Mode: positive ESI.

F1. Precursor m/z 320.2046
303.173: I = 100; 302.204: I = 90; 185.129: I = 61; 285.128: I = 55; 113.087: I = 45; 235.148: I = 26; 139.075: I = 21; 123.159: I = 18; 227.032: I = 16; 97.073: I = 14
Ion formula C15H30NO6+; adduct and structure open. A better scan would help confirm this. Much of the strong signal is not assigned to this ion. Eluted at 196 s.

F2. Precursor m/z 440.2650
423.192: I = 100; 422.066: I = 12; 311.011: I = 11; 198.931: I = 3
Ion formula C20H42NO7S+; adduct and structure open. A better scan would help confirm this. Much of the strong signal is not assigned to this ion. Eluted at 170 s.

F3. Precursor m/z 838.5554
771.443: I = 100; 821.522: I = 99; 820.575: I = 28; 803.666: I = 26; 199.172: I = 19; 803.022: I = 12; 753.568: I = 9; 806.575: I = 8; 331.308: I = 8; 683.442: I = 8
Tentative composition C46H81NO10P+. A better scan would help confirm this. Much of the strong signal is not assigned to this ion. Eluted at 200 s.

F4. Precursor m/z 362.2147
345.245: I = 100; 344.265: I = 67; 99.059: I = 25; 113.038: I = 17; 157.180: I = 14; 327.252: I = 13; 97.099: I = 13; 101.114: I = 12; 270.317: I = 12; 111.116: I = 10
Low-mass fragments fit 113.038 C9H5+, 111.116 C8H15+. Eluted at 203 s.

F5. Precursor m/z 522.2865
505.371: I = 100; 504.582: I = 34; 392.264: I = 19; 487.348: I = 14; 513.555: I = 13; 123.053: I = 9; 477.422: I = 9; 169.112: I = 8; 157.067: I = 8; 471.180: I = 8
Tentative composition C24H44NO11+. A better scan would help confirm this. Much of the strong signal is not assigned to this ion. Eluted at 191 s.

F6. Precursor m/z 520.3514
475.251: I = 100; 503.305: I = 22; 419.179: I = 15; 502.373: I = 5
Tentative composition C30H51NO4P+. A better scan would help confirm this. Much of the strong signal is not assigned to this ion. Eluted at 175 s.

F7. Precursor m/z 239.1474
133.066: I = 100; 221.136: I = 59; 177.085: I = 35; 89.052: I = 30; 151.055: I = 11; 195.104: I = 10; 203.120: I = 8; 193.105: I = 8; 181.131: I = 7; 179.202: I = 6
Ion formula C10H23O6+; adduct and structure open. A better scan would help confirm this. Much of the strong signal is not assigned to this ion. Eluted at 200 s.

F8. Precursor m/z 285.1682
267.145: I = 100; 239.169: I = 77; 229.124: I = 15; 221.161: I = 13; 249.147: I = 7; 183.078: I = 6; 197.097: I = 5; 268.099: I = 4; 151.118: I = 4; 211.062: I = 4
Ion formula C15H25O5+; adduct and structure open. A better scan would help confirm this. Much of the strong signal is not assigned to this ion. Eluted at 168 s.

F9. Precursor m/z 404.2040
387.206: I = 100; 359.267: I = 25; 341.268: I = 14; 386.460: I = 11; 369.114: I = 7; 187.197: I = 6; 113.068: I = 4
Ion formula C22H30NO6+; adduct and structure open. A better scan would help confirm this. Eluted at 202 s.

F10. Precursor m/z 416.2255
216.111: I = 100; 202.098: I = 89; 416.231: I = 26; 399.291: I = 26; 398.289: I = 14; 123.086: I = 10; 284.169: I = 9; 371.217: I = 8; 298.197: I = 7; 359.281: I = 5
Ion formula C20H34NO8+; adduct and structure open. A better scan would help confirm this. Much of the strong signal is not assigned to this ion. Eluted at 174 s.

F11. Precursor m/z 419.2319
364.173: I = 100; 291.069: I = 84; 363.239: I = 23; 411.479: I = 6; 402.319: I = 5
Ion formula C24H36O4P+; adduct and structure open. A better scan would help confirm this. Much of the strong signal is not assigned to this ion. Eluted at 173 s.

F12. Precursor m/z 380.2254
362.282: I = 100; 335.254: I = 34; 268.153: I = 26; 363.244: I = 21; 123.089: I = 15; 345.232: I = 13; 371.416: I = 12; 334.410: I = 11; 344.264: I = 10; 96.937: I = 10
Tentative composition C17H34NO8+. This ion alone may not settle the call. Much of the strong signal is not assigned to this ion. Eluted at 204 s.

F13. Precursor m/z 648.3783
133.085: I = 100 C6H13O3+; 155.069: I = 34 C8H11O3+; 99.043: I = 33 C5H7O2+; 177.111: I = 24 C8H17O4+; 111.043: I = 23 C6H7O2+; 131.070: I = 13 C6H11O3+; 173.080: I = 12 C8H13O4+; 125.059: I = 11 C7H9O2+; 199.095: I = 9 C10H15O4+; 129.054: I = 8 C6H9O3+
Likely formula C28H54O15 ([M+NH4]+, ion C28H58NO15+). (p = 0.78). Eluted at 188 s.

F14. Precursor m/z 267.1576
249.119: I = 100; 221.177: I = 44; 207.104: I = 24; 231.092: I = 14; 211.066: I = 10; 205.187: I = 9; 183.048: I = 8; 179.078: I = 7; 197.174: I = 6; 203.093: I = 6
Tentative composition C15H23O4+. A better scan would help confirm this. Much of the strong signal is not assigned to this ion. Eluted at 169 s.

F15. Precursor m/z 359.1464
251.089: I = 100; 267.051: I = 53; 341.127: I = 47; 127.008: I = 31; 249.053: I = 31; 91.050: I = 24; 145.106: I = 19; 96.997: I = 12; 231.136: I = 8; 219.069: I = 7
Ion formula C20H23O6+; adduct and structure open. A better scan would help confirm this. Much of the strong signal is not assigned to this ion. Eluted at 199 s.

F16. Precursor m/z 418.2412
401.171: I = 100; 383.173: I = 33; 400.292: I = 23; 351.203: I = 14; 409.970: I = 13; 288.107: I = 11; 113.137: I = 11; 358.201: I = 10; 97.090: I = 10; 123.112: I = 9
Ion formula C20H36NO8+; adduct and structure open. A better scan would help confirm this. Much of the strong signal is not assigned to this ion. Eluted at 191 s.

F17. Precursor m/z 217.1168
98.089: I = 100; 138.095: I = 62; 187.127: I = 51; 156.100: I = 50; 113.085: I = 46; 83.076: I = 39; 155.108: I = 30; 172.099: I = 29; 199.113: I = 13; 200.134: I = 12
Ion formula C9H17N2O4+; adduct and structure open. A better scan would help confirm this. Much of the strong signal is not assigned to this ion. Eluted at 193 s.

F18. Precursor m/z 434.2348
99.043: I = 100 C5H7O2+; 97.064: I = 84 C6H9O+; 113.059: I = 54 C6H9O2+; 123.080: I = 42 C8H11O+; 111.080: I = 32 C7H11O+; 115.075: I = 31 C6H11O2+; 101.059: I = 30 C5H9O2+; 127.075: I = 26 C7H11O2+; 131.069: I = 24 C6H11O3+; 95.085: I = 21 C7H11+
Tentative composition C20H36NO9+. (p = 0.71). Eluted at 184 s.

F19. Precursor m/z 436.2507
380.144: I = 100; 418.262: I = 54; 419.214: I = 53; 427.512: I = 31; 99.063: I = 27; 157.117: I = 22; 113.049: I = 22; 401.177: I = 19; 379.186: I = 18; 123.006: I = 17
Tentative composition C20H38NO9+. A better scan would help confirm this. Much of the strong signal is not assigned to this ion. Eluted at 181 s.

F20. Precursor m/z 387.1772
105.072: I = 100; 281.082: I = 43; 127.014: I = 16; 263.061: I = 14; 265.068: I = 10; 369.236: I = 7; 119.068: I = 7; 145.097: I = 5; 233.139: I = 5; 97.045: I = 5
Tentative composition C22H27O6+. A better scan would help confirm this. Much of the strong signal is not assigned to this ion. Eluted at 202 s.

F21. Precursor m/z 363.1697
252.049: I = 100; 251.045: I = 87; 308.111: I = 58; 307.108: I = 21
Likely formula C20H27O4P ([M+H]+, ion C20H28O4P+). Much of the strong signal is not assigned to this ion. Eluted at 179 s.

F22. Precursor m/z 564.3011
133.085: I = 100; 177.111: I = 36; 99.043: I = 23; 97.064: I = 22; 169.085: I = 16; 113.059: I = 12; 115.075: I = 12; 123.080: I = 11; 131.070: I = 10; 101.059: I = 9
Low-mass fragments fit 133.085 C6H13O3+, 131.070 C6H11O3+, 123.080 C8H11O+, 115.075 C6H11O2+, 113.059 C6H9O2+, 99.043 C5H7O2+, 97.064 C6H9O+. Often a marker: 133.085 (polyethylene glycol unit); isomers are possible. Eluted at 188 s.

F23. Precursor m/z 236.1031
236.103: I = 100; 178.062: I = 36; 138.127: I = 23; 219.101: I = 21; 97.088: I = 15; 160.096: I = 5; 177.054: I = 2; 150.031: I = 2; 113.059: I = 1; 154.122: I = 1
Precursor loses H3PO4 to 138.127. Low-mass fragments fit 160.096 C7H14NO3+, 138.127 C9H16N+. Tentative formulas, best first: C9H19NO4P+ 0.14. Eluted at 206 s.

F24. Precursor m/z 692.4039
133.085: I = 100 C6H13O3+; 155.069: I = 29 C8H11O3+; 99.043: I = 26 C5H7O2+; 177.111: I = 22 C8H17O4+; 111.043: I = 18 C6H7O2+; 131.069: I = 11 C6H11O3+; 125.059: I = 10 C7H9O2+; 173.080: I = 9 C8H13O4+; 199.096: I = 8 C10H15O4+; 129.054: I = 7 C6H9O3+
Tentative composition C30H62NO16+. (p = 0.52). Eluted at 205 s.

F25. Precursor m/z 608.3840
133.085: I = 100 C6H13O3+; 177.111: I = 25 C8H17O4+; 131.069: I = 6 C6H11O3+; 175.096: I = 4 C8H15O4+; 440.203: I = 4; 496.266: I = 4; 97.064: I = 3
[M+NH4]+ of C26H54O14; best candidate, uncertain: HO-PEG13-OH, OCCOCCOCCOCCOCCOCCOCCOCCOCCOCCOCCOCCOCCO. Likely class: Organooxygen compounds. (p = 0.60). Eluted at 201 s.
Candidates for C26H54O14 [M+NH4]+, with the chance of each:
0.60 HO-PEG13-OH, OCCOCCOCCOCCOCCOCCOCCOCCOCCOCCOCCOCCOCCO
0.40 something else

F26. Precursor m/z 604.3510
133.085: I = 100 C6H13O3+; 155.069: I = 35 C8H11O3+; 99.043: I = 35 C5H7O2+; 177.111: I = 21 C8H17O4+; 111.043: I = 20 C6H7O2+; 131.070: I = 13 C6H11O3+; 173.080: I = 13 C8H13O4+; 125.059: I = 11 C7H9O2+; 135.080: I = 10 C9H11O+; 261.132: I = 8 C12H21O6+
Likely formula C26H50O14 ([M+NH4]+, ion C26H54NO14+). (p = 0.77). Eluted at 204 s.

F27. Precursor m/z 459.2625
403.201: I = 100 C23H32O4P+; 459.264: I = 20 precursor; 347.139: I = 18 C19H24O4P+
Tentative composition C27H40O4P+. (p = 0.54). Eluted at 177 s.

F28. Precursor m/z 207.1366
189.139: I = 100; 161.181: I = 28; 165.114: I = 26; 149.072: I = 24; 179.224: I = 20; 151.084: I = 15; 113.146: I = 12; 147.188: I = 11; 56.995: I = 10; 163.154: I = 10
Ion formula C13H19O2+; adduct and structure open. A better scan would help confirm this. Much of the strong signal is not assigned to this ion. Eluted at 208 s.

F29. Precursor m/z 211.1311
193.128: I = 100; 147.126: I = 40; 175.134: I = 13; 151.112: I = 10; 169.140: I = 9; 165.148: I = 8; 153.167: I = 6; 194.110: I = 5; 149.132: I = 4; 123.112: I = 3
Ion formula C12H19O3+; adduct and structure open. A better scan would help confirm this. Much of the strong signal is not assigned to this ion. Eluted at 203 s.

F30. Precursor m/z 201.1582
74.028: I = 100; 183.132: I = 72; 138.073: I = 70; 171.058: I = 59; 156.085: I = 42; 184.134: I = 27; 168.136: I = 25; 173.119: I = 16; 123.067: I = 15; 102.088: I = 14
Tentative composition C10H21N2O2+. Much of the strong signal is not assigned to this ion. Eluted at 205 s.

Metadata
Species: Homo sapiens
Instrument: LTQ Orbitrap Velos
This injection: extract: MPLEx chloroform phase (lipids); time: 24 h; material: primary human microvascular endothelial cells; method: lipidomics, positive mode, HSS T3 column, LTQ Orbitrap Velos; treatment: mock infection
Title: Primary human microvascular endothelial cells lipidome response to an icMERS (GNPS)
Tags: omics, lipidomics, MERS-CoV
Repository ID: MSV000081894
